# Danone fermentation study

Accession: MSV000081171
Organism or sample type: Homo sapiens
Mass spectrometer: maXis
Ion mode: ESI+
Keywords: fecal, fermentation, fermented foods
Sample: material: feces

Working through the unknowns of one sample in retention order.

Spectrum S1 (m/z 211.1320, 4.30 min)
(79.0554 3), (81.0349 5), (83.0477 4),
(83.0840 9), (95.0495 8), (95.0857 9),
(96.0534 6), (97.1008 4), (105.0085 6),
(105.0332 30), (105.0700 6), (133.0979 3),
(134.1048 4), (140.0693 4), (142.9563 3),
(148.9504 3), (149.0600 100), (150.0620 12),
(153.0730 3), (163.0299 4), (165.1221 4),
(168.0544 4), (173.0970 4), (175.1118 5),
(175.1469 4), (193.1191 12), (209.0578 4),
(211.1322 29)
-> Ion C12H19O3+, likely [M+H]+ of C12H18O3; structure open. This scan alone may not settle the call.
Peaks:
  211.1322 C12H19O3+ precursor
  175.1118 C12H15O+ loss of 2 H2O
  149.0600 C9H9O2+ loss of C3H10O
  105.0700 C8H9+ loss of C4H10O3
  105.0332 C7H5O+ loss of C5H14O2
  95.0857 C7H11+ loss of C5H8O3
  95.0495 C6H7O+ loss of C6H12O2

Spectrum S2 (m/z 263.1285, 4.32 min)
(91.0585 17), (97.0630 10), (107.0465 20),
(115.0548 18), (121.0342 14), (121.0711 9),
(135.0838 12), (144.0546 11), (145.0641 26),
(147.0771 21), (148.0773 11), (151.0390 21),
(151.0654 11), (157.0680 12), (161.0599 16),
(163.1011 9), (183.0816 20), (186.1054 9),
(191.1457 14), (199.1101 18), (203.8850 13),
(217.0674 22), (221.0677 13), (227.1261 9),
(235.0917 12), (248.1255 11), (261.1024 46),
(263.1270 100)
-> Ion formula probably C15H19O4+. This scan alone may not settle the call.

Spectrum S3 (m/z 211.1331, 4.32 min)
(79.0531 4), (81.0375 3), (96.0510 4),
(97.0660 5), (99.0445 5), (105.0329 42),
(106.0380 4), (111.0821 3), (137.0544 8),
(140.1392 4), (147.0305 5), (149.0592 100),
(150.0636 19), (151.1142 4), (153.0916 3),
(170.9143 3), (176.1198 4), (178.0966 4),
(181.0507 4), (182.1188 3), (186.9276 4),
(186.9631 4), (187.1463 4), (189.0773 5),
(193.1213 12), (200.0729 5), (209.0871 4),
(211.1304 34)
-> Ion C12H19O3+, likely [M+H]+ of C12H18O3; structure open. This scan alone may not settle the call.
Peaks:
  211.1304 C12H19O3+ precursor
  193.1213 C12H17O2+ loss of H2O
  149.0592 C9H9O2+ loss of C3H10O
  105.0329 C7H5O+ loss of C5H14O2
  99.0445 C5H7O2+ loss of C7H12O
  79.0531 C6H7+ loss of C6H12O3

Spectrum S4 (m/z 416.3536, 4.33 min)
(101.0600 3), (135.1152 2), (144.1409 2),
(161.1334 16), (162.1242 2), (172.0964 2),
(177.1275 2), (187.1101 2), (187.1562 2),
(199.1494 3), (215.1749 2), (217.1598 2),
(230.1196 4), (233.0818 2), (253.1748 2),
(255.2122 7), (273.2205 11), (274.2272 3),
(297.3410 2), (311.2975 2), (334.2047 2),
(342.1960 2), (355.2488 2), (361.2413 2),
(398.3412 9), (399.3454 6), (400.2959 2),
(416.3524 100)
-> Ion formula probably C27H46NO2+.

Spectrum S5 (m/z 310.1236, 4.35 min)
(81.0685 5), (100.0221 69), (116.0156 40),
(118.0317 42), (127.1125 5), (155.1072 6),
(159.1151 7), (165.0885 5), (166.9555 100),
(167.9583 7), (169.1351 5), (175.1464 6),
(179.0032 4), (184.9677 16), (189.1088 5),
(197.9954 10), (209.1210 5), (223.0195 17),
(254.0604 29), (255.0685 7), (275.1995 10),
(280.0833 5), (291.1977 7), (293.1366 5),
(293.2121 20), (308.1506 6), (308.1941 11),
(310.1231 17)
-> Ion C12H25NO4PS+, likely [M+H]+ of C12H24NO4PS; structure open.
Peaks:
  310.1231 C12H25NO4PS+ precursor
  254.0604 C8H17NO4PS+ loss of C4H8
  223.0195 C7H12O4PS+ loss of C5H13N
  166.9555 C3H4O4PS+ loss of C9H21N
  127.1125 C8H15O+ loss of C4H10NO3PS
  118.0317 C4H8NOS+ loss of C8H17O3P
  116.0156 C4H6NOS+ loss of C8H19O3P
  100.0221 C4H6NS+

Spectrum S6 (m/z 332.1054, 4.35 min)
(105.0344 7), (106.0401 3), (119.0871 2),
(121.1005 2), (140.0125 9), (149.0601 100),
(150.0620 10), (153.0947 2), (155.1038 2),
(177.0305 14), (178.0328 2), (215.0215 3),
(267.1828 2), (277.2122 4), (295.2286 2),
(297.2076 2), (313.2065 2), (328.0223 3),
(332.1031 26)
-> Ion formula probably C18H19ClNO3+. This scan alone may not settle the call.
Peaks:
  332.1031 C18H19ClNO3+ precursor
  177.0305 C7H10ClO3+ loss of C11H9N
  149.0601 C9H9O2+ loss of C9H10ClNO

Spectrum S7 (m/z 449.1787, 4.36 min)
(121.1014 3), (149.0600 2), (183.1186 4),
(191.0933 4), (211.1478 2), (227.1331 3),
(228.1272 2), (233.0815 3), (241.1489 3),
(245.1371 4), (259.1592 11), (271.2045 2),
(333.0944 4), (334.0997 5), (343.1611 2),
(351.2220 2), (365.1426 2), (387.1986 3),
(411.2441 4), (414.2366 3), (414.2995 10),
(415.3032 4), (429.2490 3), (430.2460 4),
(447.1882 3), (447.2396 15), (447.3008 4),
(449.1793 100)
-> Ion formula probably C21H30NaO9+. This scan alone may not settle the call.

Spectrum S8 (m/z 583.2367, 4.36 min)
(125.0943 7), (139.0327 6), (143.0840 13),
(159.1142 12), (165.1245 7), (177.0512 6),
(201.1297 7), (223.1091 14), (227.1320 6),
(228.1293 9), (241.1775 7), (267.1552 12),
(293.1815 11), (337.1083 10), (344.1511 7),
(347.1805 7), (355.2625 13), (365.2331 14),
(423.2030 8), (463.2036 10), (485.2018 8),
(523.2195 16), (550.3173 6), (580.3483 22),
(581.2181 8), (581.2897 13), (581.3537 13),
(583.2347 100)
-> Ion formula probably C26H40NaO13+. This scan alone may not settle the call.

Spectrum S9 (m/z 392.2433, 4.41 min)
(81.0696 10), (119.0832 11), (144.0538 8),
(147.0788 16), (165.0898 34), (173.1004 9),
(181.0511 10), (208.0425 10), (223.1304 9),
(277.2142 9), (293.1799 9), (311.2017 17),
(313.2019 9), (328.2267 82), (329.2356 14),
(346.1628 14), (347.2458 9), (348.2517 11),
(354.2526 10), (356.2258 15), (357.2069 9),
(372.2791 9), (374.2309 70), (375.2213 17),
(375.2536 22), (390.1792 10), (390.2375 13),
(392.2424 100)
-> Ion formula probably C22H34NO5+.
Peaks:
  374.2309 C22H32NO4+ loss of H2O
  357.2069 C22H29O4+ loss of H2O + NH3
  348.2517 C21H34NO3+ loss of CO2
  347.2458 C21H33NO3+•
  329.2356 C21H31NO2+•
  328.2267 C21H30NO2+ loss of CH2O2 + H2O
  313.2019 C20H27NO2+•
  181.0511 C12H7NO+•
  165.0898 C10H13O2+
  81.0696 C6H9+

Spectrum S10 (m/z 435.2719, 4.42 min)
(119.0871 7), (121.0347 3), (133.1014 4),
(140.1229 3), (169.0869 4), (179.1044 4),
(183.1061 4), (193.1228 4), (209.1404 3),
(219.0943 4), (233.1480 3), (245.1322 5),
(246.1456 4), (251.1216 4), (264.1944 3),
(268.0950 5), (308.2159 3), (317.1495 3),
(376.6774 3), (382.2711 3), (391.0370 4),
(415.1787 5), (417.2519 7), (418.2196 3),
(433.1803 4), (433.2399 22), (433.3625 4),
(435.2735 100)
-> Ion formula probably C25H39O6+. This scan alone may not settle the call.

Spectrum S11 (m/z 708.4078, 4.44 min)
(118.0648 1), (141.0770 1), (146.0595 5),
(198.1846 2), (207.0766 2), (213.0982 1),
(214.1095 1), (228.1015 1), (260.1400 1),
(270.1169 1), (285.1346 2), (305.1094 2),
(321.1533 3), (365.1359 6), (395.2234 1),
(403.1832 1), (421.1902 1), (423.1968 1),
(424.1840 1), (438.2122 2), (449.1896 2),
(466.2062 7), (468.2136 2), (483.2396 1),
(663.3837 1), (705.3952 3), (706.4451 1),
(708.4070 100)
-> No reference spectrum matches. Formula: undetermined. Mass differences fit CH3NO to 663.3837. Fragments with one fitting formula: 118.0648 C8H8N+.

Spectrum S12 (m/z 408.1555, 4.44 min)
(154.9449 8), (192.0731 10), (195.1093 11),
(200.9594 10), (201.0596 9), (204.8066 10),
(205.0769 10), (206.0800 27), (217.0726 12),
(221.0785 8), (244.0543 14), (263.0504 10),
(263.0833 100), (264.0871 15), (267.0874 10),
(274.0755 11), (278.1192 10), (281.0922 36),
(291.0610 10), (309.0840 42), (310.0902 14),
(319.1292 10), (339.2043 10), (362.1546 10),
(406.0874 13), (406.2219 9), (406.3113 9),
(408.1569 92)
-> Ion formula probably C22H22N3O5+. This scan alone may not settle the call.

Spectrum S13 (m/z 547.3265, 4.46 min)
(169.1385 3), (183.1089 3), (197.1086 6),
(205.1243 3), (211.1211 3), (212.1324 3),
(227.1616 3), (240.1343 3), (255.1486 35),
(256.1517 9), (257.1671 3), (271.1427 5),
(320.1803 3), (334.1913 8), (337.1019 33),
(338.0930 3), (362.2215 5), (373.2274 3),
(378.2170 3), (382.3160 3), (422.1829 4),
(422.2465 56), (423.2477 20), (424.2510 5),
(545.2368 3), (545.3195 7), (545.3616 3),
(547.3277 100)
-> Ion C32H43N4O4+, likely [M+H]+ of C32H42N4O4; structure open. This scan alone may not settle the call.
Peaks:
  547.3277 C32H43N4O4+ precursor
  422.2465 C30H32NO+ loss of C2H11N3O3
  378.2170 C23H28N3O2+ loss of C9H15NO2
  373.2274 C25H29N2O+ loss of C7H14N2O3
  362.2215 C23H28N3O+ loss of C9H15NO3
  334.1913 C21H24N3O+
  271.1427 C16H19N2O2+
  255.1486 C16H19N2O+
  240.1343 C11H18N3O3+
  183.1089 C4H15N4O4+

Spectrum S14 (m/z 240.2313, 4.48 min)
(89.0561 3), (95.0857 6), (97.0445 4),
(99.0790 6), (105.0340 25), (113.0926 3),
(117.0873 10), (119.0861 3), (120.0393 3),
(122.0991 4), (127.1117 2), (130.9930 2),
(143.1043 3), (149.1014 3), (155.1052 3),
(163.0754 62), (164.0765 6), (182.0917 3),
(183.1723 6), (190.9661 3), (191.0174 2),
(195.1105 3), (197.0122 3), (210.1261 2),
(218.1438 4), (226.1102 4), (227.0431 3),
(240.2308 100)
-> Ion formula probably C15H30NO+. Possibly formed in the source.

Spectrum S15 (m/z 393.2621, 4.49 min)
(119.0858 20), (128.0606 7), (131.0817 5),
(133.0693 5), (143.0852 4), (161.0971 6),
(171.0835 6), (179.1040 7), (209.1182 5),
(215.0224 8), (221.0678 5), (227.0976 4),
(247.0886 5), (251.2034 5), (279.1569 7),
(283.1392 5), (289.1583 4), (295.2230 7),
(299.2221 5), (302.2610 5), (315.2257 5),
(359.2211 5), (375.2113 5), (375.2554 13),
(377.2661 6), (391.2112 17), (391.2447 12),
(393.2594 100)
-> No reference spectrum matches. Formula: undetermined. Fragments with one fitting formula: 143.0852 C11H11+, 119.0858 C9H11+.

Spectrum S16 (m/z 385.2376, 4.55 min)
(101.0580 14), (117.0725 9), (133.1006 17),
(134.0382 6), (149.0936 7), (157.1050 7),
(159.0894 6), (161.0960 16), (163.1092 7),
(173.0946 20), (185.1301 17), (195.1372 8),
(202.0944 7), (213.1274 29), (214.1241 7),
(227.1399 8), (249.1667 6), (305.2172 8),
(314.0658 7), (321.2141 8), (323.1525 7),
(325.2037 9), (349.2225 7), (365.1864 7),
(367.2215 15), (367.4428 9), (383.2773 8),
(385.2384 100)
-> The ion is C24H33O4+.

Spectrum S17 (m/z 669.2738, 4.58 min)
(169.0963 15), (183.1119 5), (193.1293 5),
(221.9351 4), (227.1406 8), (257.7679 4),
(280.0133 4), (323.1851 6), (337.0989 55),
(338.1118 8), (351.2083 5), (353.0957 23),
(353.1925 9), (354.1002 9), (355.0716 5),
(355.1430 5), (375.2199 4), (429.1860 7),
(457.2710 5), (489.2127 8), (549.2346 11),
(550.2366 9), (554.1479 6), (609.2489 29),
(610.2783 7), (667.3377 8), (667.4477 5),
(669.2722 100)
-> Ion formula probably C30H46NaO15+. This scan alone may not settle the call.
Peaks:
  669.2722 C30H46NaO15+ precursor
  609.2489 C28H42NaO13+ loss of C2H4O2
  550.2366 C26H39NaO11+•
  549.2346 C28H37O11+ loss of C2H9NaO4
  429.1860 C22H30NaO7+
  353.1925 C17H30NaO6+
  323.1851 C18H27O5+
  227.1406 C14H20NaO+

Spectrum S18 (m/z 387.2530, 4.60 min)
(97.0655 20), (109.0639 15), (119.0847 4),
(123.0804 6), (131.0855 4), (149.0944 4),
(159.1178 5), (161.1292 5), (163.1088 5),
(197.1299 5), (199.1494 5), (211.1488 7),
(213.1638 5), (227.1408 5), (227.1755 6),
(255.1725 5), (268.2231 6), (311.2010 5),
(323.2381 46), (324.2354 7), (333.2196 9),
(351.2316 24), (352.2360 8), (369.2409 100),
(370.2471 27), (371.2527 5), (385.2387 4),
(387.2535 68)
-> The ion is C24H35O4+. This scan alone may not settle the call.
Ranked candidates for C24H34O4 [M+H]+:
  3,12-Dioxochol-4-en-24-oic Acid, CC(CCC(=O)O)C1CCC2C3CCC4=CC(=O)CCC4(C)C3CC(=O)C12C, p=0.06
  1,7-Dioxo-5beta-chol-2-en-24-oic acid, CC(CCC(=O)O)C1CCC2C3C(=O)CC4CC=CC(=O)C4(C)C3CCC12C, p=0.03
  7,12-Dioxochol-5-en-24-oic Acid, CC(CCC(=O)O)C1CCC2C3C(=O)C=C4CCCCC4(C)C3CC(=O)C12C, p=0.03
  something else, p=0.88
Peaks:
  387.2535 C24H35O4+ precursor
  369.2409 C24H33O3+ loss of H2O
  351.2316 C24H31O2+ loss of 2 H2O
  333.2196 C24H29O+ loss of 3 H2O
  311.2010 C21H27O2+ loss of C3H8O2
  213.1638 C16H21+ loss of C8H14O4
  131.0855 C10H11+
  123.0804 C8H11O+
  119.0847 C9H11+
  109.0639 C7H9O+
  97.0655 C6H9O+

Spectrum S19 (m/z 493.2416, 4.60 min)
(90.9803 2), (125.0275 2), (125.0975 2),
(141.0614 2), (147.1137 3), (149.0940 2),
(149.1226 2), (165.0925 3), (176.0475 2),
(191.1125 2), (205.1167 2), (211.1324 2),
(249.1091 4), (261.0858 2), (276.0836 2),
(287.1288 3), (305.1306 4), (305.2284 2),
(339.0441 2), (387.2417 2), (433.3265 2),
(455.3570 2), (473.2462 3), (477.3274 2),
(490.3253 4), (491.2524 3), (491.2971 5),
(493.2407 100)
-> Ion formula probably C24H38NaO9+. Another ion of the same compound would help confirm this.
